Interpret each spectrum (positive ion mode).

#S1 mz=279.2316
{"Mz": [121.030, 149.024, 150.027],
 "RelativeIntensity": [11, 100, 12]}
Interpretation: Ion formula probably C18H31O2+. A better scan would help confirm this. Much of the strong signal is not assigned to this ion. RT 10.1 min.

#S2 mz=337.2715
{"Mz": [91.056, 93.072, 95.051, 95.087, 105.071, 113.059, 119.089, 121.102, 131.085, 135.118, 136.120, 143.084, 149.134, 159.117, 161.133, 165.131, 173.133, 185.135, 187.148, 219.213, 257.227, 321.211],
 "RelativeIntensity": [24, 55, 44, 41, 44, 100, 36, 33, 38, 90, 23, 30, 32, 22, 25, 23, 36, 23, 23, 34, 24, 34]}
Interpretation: Ion formula probably C21H37O3+. A better scan would help confirm this. RT 10.5 min.

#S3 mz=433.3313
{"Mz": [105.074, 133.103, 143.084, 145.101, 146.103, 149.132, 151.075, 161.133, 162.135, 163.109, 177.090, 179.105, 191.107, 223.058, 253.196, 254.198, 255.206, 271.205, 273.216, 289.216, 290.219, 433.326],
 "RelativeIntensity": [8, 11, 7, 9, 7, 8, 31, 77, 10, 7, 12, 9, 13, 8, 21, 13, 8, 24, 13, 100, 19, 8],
 "label": ["", "", "C11H11+", "C11H13+", "", "C11H17+", "C9H11O2+", "C12H17+", "", "", "C11H13O2+", "", "C12H15O2+", "", "", "", "", "C19H27O+", "", "C19H29O2+", "", ""]}
Interpretation: Likely Chlorogenin, CC1CCC2(OC1)OC1CC3C4CC(O)C5CC(O)CCC5(C)C4CCC3(C)C1C2C or a close isomer (C27H44O4, [M+H]+). Likely class: Prenol lipids. RT 10.3 min.
Possible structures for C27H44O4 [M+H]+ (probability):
- Gitogenin, CC1CCC2(OC1)OC1CC3C4CCC5CC(O)C(O)CC5(C)C4CCC3(C)C1C2C, p=0.30
- 5beta-spirostan-1beta,3alpha-diol, CC1CCC2(OC1)OC1CC3C4CCC5CC(O)CC(O)C5(C)C4CCC3(C)C1C2C, p=0.09
- Digalogenin, CC1CCC2(OC1)OC1C(O)C3C4CCC5CC(O)CCC5(C)C4CCC3(C)C1C2C, p=0.08
- CC1CCC2(OC1)OC1CC3C4CCC5C(O)C(O)CCC5(C)C4CCC3(C)C1C2C, p=0.07
- Chlorogenin, CC1CCC2(OC1)OC1CC3C4CC(O)C5CC(O)CCC5(C)C4CCC3(C)C1C2C, p=0.06
- not listed, p=0.40

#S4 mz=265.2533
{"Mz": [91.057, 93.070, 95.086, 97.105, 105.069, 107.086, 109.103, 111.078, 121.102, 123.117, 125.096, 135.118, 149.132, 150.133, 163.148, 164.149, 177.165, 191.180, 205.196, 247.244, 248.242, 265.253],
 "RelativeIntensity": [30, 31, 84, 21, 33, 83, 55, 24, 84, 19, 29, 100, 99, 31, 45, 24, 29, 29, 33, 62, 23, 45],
 "label": ["", "C7H9+", "C7H11+", "", "C8H9+", "C8H11+", "", "", "C9H13+", "C9H15+", "C8H13O+", "", "C11H17+", "", "C12H19+", "", "", "C14H23+ (loss of C4H10O)", "C15H25+ (loss of C3H8O)", "C18H31+ (loss of H2O)", "", "C18H33O+ precursor"]}
Interpretation: Ion formula probably C18H33O+. RT 10.3 min.

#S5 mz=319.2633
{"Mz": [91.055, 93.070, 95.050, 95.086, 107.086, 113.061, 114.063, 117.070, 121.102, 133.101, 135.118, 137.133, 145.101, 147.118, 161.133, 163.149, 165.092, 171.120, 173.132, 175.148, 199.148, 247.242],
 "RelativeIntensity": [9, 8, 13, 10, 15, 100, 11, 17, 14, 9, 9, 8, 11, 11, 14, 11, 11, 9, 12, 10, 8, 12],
 "label": ["C7H7+", "C7H9+", "C6H7O+", "C7H11+", "C8H11+", "", "", "C9H9+", "C9H13+", "C10H13+", "C10H15+", "C10H17+", "C11H13+", "", "C12H17+", "C12H19+", "C10H13O2+", "", "C13H17+", "C13H19+", "", "C18H31+ (loss of C3H4O2)"]}
Interpretation: Ion formula C21H35O2+; adduct and structure open. RT 10.5 min.
Possible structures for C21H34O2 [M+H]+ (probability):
- 3alpha-hydroxy-5alpha-pregnan-20-one, CC(=O)C1CCC2C3CCC4CC(O)CCC4(C)C3CCC12C, p=0.10
- not listed, p=0.90

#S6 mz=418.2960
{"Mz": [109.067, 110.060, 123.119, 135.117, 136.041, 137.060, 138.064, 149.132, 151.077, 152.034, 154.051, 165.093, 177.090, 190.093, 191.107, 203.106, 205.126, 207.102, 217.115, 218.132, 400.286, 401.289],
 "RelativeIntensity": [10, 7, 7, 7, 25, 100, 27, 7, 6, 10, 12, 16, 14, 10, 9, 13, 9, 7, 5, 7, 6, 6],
 "label": ["", "C6H8NO+", "", "C10H15+", "", "C8H9O2+", "", "C11H17+", "C9H11O2+", "C7H6NO3+", "C7H8NO3+", "", "C11H13O2+", "", "C12H15O2+", "C13H15O2+", "", "C12H15O3+", "", "", "C25H38NO3+ (loss of H2O)", ""]}
Interpretation: A weak lead: FA 18:1 amide of 5-aminosalicylic acid, C25H39NO4, [M+H]+. A better scan would help confirm this. RT 10.5 min.

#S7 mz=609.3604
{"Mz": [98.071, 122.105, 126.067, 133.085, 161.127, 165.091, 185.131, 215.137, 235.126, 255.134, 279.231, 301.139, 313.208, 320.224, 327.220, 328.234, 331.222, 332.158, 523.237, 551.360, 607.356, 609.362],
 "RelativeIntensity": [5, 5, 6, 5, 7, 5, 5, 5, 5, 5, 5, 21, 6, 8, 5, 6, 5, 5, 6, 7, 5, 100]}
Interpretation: Ion formula C31H54NaO10+; adduct and structure open. Another ion of the same compound would help confirm this. RT 10.2 min.

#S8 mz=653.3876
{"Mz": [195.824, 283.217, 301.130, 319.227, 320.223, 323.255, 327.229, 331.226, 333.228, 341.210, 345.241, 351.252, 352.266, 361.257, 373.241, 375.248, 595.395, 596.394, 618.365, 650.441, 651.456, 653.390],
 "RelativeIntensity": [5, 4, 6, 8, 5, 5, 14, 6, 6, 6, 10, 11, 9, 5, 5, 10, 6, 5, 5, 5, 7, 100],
 "label": ["", "", "C14H21O7+", "C20H31O3+", "", "C18H36NaO3+", "C20H32NaO2+", "", "C17H33O6+", "", "", "", "", "C19H37O6+", "", "C21H36NaO4+", "", "", "", "", "", "C33H58NaO11+ precursor"]}
Interpretation: C33H58NaO11+; most likely C33H58O11 as [M+Na]+. No structure assigned. Another ion of the same compound would help confirm this. RT 10.2 min.

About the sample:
Sample origin: Homo sapiens
Mass spectrometer: maXis
Study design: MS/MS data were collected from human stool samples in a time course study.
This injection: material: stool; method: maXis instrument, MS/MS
Data set: Human Stool Study from Human Stool
Keywords: Human, Time Course, Stool
MassIVE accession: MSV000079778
